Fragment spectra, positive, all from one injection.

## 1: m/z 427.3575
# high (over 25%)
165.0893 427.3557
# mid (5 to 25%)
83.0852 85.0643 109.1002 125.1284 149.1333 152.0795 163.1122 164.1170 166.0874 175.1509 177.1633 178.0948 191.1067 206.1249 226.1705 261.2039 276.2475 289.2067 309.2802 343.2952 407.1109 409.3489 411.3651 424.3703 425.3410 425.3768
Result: Tentative composition C29H47O2+. RT = 443 s

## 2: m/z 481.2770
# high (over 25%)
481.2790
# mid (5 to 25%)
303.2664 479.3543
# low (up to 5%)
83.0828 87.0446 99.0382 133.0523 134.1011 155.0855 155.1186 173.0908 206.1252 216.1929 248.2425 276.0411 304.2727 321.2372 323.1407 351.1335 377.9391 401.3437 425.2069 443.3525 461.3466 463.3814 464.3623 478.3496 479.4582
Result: Tentative composition C24H42NaO8+. This ion alone may not settle the call. RT = 440 s

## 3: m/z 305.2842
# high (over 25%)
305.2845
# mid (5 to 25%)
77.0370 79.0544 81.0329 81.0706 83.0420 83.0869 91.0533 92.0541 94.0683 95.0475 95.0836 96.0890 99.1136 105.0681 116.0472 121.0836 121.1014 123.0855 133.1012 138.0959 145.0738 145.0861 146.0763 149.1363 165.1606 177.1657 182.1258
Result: Tentative composition C21H37O+. RT = 431 s

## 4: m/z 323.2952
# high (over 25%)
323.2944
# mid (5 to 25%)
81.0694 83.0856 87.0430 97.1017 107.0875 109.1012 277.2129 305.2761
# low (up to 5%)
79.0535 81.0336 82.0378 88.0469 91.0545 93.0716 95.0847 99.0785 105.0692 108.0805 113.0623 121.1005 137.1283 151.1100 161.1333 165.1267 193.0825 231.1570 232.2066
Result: Composition C21H39O2+; not identified further. RT = 430 s

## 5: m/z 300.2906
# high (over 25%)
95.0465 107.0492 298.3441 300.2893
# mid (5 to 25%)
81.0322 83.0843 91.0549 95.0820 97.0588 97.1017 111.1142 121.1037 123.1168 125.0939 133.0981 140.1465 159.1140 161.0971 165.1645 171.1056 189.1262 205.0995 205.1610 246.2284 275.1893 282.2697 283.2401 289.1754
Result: Tentative composition C18H38NO2+. RT = 427 s

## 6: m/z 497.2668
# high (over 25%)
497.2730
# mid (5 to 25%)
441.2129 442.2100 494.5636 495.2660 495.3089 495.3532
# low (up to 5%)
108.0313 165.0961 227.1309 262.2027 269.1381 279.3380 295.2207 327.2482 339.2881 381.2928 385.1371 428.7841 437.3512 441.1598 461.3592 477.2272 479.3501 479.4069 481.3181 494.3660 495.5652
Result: Unknown. RT = 436 s

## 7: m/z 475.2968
# high (over 25%)
251.0462 [C12H12O4P+] 307.1108 363.1720 [C20H28O4P+] 419.2330 [C24H36O4P+] 475.2957 [C28H44O4P+ precursor]
# mid (5 to 25%)
111.0851 147.1138 175.0173 189.1642 [C14H21+] 203.1812 233.0343 252.0506 308.1106 363.1311 364.1746 420.2410 [C24H37O4P+•] 421.2383 442.3762 455.3481 473.3131
# low (up to 5%)
109.1021 180.8966 249.0904 257.2282 269.0500 285.2432 328.7929 456.3305
Result: Tentatively bis(2,4-ditert-butylphenyl) hydrogen phosphate, CC(C)(C)c1ccc(OP(=O)(O)Oc2ccc(C(C)(C)C)cc2C(C)(C)C)c(C(C)(C)C)c1 (C28H43O4P, [M+H]+). Class: Organic phosphoric acids and derivatives. RT = 428 s.
Ranked candidates for C28H43O4P [M+H]+: bis(2,4-ditert-butylphenyl) hydrogen phosphate, CC(C)(C)c1ccc(OP(=O)(O)Oc2ccc(C(C)(C)C)cc2C(C)(C)C)c(C(C)(C)C)c1: 0.51; none of these: 0.49

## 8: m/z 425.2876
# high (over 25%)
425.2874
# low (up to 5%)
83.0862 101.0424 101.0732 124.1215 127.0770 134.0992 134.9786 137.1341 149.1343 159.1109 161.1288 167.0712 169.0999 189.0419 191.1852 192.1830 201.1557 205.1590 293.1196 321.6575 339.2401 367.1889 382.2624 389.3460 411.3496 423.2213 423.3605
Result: Tentative composition C22H42NaO6+. This scan alone may not settle the call. RT = 437 s

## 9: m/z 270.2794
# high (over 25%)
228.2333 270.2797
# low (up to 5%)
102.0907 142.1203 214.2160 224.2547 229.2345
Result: Composition C17H36NO+; not identified further. This scan alone may not settle the call. RT = 432 s

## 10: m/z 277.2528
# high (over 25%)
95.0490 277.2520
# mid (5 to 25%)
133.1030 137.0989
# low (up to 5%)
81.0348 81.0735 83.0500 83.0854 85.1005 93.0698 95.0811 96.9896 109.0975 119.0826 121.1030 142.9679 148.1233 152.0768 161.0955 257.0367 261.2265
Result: Tentative composition C19H33O+. RT = 442 s

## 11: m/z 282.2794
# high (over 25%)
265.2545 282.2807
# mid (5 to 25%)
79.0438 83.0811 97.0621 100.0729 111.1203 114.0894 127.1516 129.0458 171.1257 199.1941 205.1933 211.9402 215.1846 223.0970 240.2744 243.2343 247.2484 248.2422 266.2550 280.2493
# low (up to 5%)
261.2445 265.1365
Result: Tentative composition C18H36NO+. RT = 428 s

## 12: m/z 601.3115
# high (over 25%)
601.3116 [C28H51NaO10P+ precursor]
# mid (5 to 25%)
315.0964 [C12H21NaO6P+] 527.2371 [C24H41NaO9P+] 545.2486 [C24H43NaO10P+]
# low (up to 5%)
177.0281 [C4H11NaO4P+] 179.0678 [C8H12NaO3+] 213.0276 [C7H11NaO4P+] 259.0346 [C8H13NaO6P+] 316.1011 427.1865 [C19H33NaO7P+] 443.1795 [C19H33NaO8P+] 471.1758 [C20H33NaO9P+] 472.1774 489.1856 [C20H35NaO10P+] 499.2429 500.2453 501.2591 502.2569 528.2410 546.2540
Result: Likely formula C28H51O10P ([M+Na]+, ion C28H51NaO10P+). RT = 440 s

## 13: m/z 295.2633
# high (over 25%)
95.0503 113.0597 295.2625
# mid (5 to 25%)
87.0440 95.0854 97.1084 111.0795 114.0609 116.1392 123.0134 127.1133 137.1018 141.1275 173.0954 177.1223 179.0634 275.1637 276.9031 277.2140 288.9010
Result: Tentative composition C19H35O2+. RT = 442 s

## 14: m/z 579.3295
# high (over 25%)
180.9893 [C4H6O6P+] 235.0005 [C7H8O7P+] 262.9953 [C8H8O8P+] 449.1936 [C20H34O9P+] 505.2557 [C24H42O9P+] 579.3287 [C28H52O10P+ precursor]
# mid (5 to 25%)
134.9840 [C3H4O4P+] 145.0035 152.9944 [C3H6O5P+] 162.9787 [C4H4O5P+] 170.9847 [C6H4O4P+] 188.9945 [C6H6O5P+] 191.0096 [C6H8O5P+] 198.9996 [C4H8O7P+] 207.0053 [C6H8O6P+] 216.9895 [C7H6O6P+] 219.0064 237.0524 [C8H14O6P+] 244.9845 [C8H6O7P+] 264.0004 293.1140 [C12H22O6P+] 319.0571 349.1798 375.1191 393.1346 450.1978 506.2594 523.2645 [C24H44O10P+]
Result: Tentative composition C28H52O10P+. RT = 439 s

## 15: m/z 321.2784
# high (over 25%)
95.0848 [C7H11+] 303.2660 321.2789 [C21H37O2+ precursor]
# mid (5 to 25%)
79.0535 [C6H7+] 81.0320 81.0688 [C6H9+] 87.0417 93.0692 [C7H9+] 97.1010 [C7H13+] 105.0679 107.0850 [C8H11+] 109.1027 113.0592 [C6H9O2+] 119.0855 [C9H11+] 121.0679 121.1015 [C9H13+] 123.0801 [C8H11O+] 123.1177 131.0829 133.1033 135.1175 [C10H15+] 137.0963 [C9H13O+] 145.1028 147.1151 151.1483 [C11H19+] 205.1934 285.2584 [C21H33+] 304.2747 [C21H36O+•]
Result: Tentatively the lipid FA 21:3 (C21H36O2, [M+H]+). RT = 438 s

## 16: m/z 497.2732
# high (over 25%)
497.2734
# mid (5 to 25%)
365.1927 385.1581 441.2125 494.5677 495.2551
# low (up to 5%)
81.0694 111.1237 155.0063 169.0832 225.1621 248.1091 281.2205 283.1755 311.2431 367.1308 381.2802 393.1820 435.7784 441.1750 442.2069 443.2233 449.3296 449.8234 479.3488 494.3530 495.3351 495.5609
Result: Fragments with one fitting formula: 81.0694 C6H9+. RT = 432 s

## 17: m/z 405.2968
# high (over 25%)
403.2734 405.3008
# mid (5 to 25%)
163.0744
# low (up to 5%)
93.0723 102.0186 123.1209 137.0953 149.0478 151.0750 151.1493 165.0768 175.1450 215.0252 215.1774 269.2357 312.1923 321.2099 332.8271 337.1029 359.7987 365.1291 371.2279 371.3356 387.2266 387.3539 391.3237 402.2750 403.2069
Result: Fragments with one fitting formula: 102.0186 C3H4NO3+. RT = 427 s

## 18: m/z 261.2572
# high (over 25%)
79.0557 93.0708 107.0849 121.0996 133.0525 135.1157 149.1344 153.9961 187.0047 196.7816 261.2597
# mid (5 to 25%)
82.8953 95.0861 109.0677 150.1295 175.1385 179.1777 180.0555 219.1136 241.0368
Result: Composition C19H33+; not identified further. This scan alone may not settle the call. RT = 432 s

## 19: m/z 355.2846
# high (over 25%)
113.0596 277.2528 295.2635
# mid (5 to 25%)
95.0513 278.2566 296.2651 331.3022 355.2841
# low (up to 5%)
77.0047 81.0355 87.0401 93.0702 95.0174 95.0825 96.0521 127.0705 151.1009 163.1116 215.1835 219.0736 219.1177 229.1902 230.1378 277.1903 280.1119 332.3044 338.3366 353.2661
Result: Ranked ion formulas (unconfirmed): C21H39O4+ 0.74. If right, neutral C21H38O4, [M+H]+. If C21H39O4+: assigned ions: 295.2635 C19H35O2+, 277.2528 C19H33O+, 113.0596 C6H9O2+. Mass differences fit C2H4O2 to 295.2635. RT = 442 s

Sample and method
Sample origin: Homo sapiens
MS platform: maXis
Material: feces
Dataset: Danone fermentation study
Repository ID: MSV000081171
